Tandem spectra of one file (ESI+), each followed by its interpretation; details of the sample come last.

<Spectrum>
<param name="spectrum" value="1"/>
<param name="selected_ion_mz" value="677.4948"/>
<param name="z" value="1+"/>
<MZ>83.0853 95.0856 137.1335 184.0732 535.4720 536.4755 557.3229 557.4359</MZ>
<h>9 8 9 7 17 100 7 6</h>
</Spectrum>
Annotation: The ion is C36H71NO8P+. The selected precursor is its M+1 isotope peak. Retention time: 590 s. Collision energy 30.

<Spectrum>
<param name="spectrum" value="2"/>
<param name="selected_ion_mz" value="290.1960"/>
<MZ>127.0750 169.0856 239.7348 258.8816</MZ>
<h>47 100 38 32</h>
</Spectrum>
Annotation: Tentative composition C14H28NO5+. A better scan would help confirm this. Much of the strong signal is not assigned to this ion. The spectrum may be mixed. Retention time: 591 s. Collision energy 30.

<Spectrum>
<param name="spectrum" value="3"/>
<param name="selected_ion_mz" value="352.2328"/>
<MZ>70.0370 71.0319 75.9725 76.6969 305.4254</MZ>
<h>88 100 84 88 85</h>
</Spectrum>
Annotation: The ion is C16H34NO7+. Another ion of the same compound would help confirm this. Much of the strong signal is not assigned to this ion. The spectrum may be mixed. Retention time: 591 s. Collision energy 30.

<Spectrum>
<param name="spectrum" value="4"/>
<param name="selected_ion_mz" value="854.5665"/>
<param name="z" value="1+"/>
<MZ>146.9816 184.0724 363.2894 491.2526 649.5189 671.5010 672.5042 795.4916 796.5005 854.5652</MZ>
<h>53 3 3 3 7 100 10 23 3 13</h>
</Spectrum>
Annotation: Fragment formulas: 795.4916 C45H73NaO8P+, 649.5189 C43H69O4+, 146.9816 C2H5NaO4P+. C48H82NNaO8P+; most likely C48H82NO8P as [M+Na]+. No structure assigned. Class: Glycerophospholipids. Retention time: 591 s. Collision energy 30.

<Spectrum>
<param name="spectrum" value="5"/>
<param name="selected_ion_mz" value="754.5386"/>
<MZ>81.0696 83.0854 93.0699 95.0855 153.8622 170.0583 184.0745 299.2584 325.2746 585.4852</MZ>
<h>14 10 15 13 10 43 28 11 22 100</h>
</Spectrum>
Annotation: C42H77NO8P+; most likely C42H76NO8P as [M+H]+. No structure assigned. Class: Glycerophospholipids. Retention time: 591 s. Collision energy 30.
Chance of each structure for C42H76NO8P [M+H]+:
7% CCC=CCC=CCC=CCC=CCCCCCCC(=O)OCC(COP(=O)(O)OCCN(C)C)OC(=O)CCCCCCCCCCCCCC
5% CCCCCC=CCC=CCC=CCCCCC(=O)OCC(COP(=O)(O)OCCN(C)C)OC(=O)CCCCCCCC=CCCCCCCC (in silico)
5% CCC=CCC=CCC=CCC=CCCCCCCC(=O)OC(COC(=O)CCCCCCCCCCCCCC)COP(=O)(O)OCCN(C)C
3% CCCCCC=CCC=CCC=CCCCCC(=O)OC(COC(=O)CCCCCCCC=CCCCCCCC)COP(=O)(O)OCCN(C)C (in silico)
80% other

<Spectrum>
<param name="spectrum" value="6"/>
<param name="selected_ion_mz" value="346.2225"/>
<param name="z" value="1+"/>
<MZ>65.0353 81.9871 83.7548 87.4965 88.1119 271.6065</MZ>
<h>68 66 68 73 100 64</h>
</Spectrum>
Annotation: Tentative composition C17H32NO6+. A better scan would help confirm this. Much of the strong signal is not assigned to this ion. Retention time: 591 s. Collision energy 30.

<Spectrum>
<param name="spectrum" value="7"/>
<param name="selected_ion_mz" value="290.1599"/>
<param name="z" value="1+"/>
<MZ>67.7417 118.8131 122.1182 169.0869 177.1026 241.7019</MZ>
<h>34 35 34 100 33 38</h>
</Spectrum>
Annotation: The ion is C13H24NO6+. A better scan would help confirm this. Much of the strong signal is not assigned to this ion. Retention time: 592 s. Collision energy 30.

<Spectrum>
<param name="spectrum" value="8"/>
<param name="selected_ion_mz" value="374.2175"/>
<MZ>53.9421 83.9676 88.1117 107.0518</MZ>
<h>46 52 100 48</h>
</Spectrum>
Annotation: Tentative composition C18H32NO7+. A better scan would help confirm this. Much of the strong signal is not assigned to this ion. The spectrum may be mixed. Retention time: 592 s. Collision energy 30.

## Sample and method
Organism or sample type: Caenorhabditis elegans
Instrument: Thermo Orbitrap ID-X Tribrid
Method: positive mode lipidomics, C18
Material: whole worms (day 1 adults)
Time: day 1 adult
Genotype: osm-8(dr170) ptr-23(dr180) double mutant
Medium: NGM plates with OP50, 51 mM NaCl
Sample metadata: sample source: C.Elegans tissue
Study: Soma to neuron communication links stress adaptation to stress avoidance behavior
